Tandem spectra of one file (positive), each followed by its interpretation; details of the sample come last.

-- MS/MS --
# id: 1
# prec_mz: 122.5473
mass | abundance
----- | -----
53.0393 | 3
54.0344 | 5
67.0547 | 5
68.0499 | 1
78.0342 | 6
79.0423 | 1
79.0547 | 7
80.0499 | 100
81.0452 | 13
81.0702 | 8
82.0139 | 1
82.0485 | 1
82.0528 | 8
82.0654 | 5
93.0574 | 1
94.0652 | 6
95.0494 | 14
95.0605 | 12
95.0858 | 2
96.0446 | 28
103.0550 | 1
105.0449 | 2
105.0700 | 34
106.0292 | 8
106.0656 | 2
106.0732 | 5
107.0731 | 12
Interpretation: No confident formula. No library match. Observed at 23.4 min.

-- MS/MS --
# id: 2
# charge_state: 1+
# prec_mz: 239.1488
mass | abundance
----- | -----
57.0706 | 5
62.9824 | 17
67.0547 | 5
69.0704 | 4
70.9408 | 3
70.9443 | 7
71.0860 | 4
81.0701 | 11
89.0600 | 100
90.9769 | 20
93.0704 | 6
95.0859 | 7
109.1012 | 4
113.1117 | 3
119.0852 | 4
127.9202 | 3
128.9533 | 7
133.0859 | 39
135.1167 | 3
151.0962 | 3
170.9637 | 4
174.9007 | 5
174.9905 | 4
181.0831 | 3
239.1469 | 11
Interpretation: Assigned ions: 133.0859 C6H13O3+, 95.0859 C7H11+, 93.0704 C7H9+, 89.0600 C4H9O2+, 81.0701 C6H9+, 57.0706 C4H9+. Likely pentaethylene glycol, OCCOCCOCCOCCOCCO or a close isomer (C10H22O6, [M+H]+). Observed at 23.4 min.
Candidates for C10H22O6 [M+H]+, with the chance of each: pentaethylene glycol, OCCOCCOCCOCCOCCO (43%) | other (57%)

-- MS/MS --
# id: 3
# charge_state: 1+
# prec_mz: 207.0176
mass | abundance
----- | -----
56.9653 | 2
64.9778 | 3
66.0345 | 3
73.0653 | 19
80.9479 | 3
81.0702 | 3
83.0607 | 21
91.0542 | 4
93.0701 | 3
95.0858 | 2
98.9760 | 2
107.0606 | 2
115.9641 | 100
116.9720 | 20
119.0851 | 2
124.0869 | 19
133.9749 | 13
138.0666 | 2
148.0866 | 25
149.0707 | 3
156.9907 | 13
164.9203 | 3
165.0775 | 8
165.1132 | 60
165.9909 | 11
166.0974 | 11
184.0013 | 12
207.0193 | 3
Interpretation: Low-mass fragments fit 83.0607 C4H7N2+. No confident formula. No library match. Observed at 23.4 min.

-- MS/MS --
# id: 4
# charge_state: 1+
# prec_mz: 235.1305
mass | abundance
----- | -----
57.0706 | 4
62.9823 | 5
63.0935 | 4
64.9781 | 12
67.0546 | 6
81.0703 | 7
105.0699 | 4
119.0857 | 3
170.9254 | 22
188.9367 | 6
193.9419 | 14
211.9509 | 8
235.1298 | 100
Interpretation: Low-mass fragments fit 81.0703 C6H9+, 67.0546 C5H7+. No confident formula. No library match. Observed at 23.5 min.

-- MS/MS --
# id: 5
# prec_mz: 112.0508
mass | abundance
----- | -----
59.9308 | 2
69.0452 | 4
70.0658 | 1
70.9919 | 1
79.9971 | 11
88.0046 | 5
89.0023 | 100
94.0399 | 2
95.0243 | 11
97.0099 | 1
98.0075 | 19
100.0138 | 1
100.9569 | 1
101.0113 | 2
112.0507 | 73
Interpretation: Losses from the precursor: NH3 to 95.0243. Ion formula probably C4H6N3O+. Some main peaks are unassigned, so the spectrum may be mixed. Observed at 23.5 min.

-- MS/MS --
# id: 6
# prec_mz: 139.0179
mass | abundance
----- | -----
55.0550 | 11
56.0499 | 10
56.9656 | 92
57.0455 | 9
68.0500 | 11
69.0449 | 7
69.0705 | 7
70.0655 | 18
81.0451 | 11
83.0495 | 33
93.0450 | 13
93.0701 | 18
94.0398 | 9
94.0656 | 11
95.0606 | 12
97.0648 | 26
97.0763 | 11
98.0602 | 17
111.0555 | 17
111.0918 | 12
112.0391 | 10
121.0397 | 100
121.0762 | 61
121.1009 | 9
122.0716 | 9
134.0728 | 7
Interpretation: Low-mass fragments fit 94.0398 C4H4N3+. No confident formula. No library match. Observed at 23.5 min.

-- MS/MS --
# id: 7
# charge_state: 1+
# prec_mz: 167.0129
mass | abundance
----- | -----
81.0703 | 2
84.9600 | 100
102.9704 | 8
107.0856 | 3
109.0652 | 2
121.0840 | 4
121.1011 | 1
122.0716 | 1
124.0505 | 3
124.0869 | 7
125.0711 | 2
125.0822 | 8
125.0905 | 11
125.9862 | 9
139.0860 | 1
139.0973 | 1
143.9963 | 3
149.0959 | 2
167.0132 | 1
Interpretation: Reads as inorganic or metal-containing ion. Observed at 23.5 min.

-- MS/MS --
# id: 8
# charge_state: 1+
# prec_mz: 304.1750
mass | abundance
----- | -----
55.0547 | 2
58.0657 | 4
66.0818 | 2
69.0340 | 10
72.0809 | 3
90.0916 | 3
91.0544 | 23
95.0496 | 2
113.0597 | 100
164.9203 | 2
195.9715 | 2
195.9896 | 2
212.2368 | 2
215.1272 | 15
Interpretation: Main product ions: 215.1272 C11H19O4+, 113.0597 C6H9O2+, 91.0544 C7H7+, 69.0340 C4H5O+. Likely C=C(C)C(=O)OCCOCCOCCOC(=O)C(=C)C (C14H22O6, [M+NH4]+). Likely class: Carboxylic acids and derivatives. Observed at 23.5 min.
Candidates for C14H22O6 [M+NH4]+, with the chance of each: C=C(C)C(=O)OCCOCCOCCOC(=O)C(=C)C (74%) | other (26%)

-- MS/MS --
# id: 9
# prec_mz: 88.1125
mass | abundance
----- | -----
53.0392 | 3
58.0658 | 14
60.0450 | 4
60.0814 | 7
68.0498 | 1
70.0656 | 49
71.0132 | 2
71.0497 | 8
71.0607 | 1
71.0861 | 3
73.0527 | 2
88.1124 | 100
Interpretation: Losses from the precursor: C2H4 to 60.0814. C5H14N+; most likely C5H13N as [M+H]+. No structure assigned. Observed at 23.5 min.

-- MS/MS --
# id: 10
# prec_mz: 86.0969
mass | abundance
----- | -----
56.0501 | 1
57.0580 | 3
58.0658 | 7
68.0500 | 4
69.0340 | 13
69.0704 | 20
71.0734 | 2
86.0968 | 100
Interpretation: Losses from the precursor: NH3 to 69.0704, C2H4 to 58.0658. No confident formula. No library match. Observed at 23.5 min.

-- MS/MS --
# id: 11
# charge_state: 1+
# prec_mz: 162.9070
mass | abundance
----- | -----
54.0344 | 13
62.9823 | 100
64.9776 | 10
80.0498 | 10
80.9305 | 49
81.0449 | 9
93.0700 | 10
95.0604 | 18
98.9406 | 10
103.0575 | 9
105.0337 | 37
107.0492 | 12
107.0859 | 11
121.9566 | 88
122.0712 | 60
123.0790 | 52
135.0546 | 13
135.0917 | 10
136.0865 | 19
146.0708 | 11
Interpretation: No confident formula. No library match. Observed at 23.6 min.

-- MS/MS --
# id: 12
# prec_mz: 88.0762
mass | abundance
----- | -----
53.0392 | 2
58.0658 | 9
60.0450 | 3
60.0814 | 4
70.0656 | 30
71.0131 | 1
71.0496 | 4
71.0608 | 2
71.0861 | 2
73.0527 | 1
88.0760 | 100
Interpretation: Losses from the precursor: NH3 to 71.0496, H2O to 70.0656, CO to 60.0814, CH2O to 58.0658. Fragments: 70.0656 C4H8N+, 58.0658 C3H8N+. C4H10NO+; most likely C4H9NO as [M+H]+. No structure assigned. Observed at 23.6 min.
Candidates for C4H9NO [M+H]+, with the chance of each: 2-methylazetidin-2-ol, CC1(O)CCN1 (7%) | 3-aminobut-3-en-2-ol, C=C(N)C(C)O (5%) | 1-imino-2-methylpropan-2-ol, CC(C)(O)C=N (3%) | other (85%)

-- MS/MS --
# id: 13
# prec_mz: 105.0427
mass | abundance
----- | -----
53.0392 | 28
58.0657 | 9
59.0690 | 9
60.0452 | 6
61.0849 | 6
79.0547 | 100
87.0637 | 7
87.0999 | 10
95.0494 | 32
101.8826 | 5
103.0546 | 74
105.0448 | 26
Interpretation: No confident formula. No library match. Observed at 23.6 min.

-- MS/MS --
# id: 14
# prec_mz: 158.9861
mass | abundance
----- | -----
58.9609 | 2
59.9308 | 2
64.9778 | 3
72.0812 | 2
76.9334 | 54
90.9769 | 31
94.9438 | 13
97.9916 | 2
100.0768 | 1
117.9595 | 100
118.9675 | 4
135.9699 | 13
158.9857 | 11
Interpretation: Reads as inorganic or metal-containing ion. Observed at 23.6 min.

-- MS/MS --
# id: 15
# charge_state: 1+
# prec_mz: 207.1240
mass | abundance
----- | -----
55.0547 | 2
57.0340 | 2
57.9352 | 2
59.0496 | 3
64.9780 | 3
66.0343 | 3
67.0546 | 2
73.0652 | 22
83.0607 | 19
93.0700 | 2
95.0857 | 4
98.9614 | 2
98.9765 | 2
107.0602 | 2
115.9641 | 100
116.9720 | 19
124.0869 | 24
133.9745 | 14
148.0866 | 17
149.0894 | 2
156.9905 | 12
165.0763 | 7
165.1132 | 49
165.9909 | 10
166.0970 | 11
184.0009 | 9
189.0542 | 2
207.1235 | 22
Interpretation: Losses from the precursor: C2H2O to 165.1132. The ion is C10H15N4O+. Observed at 23.6 min.

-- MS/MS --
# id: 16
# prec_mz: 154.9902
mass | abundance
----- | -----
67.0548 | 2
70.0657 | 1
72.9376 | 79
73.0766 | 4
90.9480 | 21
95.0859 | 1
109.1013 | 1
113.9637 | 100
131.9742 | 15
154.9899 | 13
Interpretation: Reads as inorganic or metal-containing ion. Observed at 23.6 min.

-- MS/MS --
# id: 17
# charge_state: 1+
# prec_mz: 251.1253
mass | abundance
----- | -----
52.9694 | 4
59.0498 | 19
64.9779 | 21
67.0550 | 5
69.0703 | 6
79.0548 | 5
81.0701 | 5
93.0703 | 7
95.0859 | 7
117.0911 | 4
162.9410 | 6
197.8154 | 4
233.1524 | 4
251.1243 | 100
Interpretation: Ion formula probably C12H20NaO4+. The call may need more than this one scan. Observed at 23.6 min.

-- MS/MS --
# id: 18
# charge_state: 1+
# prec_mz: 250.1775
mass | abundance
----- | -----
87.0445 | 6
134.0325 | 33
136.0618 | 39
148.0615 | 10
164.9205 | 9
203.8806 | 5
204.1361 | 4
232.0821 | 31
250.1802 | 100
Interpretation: Losses from the precursor: C2H6O to 204.1361. Low-mass fragments fit 148.0615 C6H6N5+, 136.0618 C5H6N5+, 87.0445 C4H7O2+. Possible markers: 136.0618 (protonated adenine). No confident formula. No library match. Observed at 23.6 min.

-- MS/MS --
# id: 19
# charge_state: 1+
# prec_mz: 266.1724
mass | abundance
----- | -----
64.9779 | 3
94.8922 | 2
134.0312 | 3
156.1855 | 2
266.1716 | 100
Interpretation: The ion is C13H25NNaO3+. Another ion of the same compound would help confirm this. Observed at 23.7 min.

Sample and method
Instrument: Q Exactive Plus
Study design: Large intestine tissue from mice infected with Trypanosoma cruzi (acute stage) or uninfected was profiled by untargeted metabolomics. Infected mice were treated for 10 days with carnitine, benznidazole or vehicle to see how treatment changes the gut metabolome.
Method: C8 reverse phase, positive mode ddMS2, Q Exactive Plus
Run type: blank
Title: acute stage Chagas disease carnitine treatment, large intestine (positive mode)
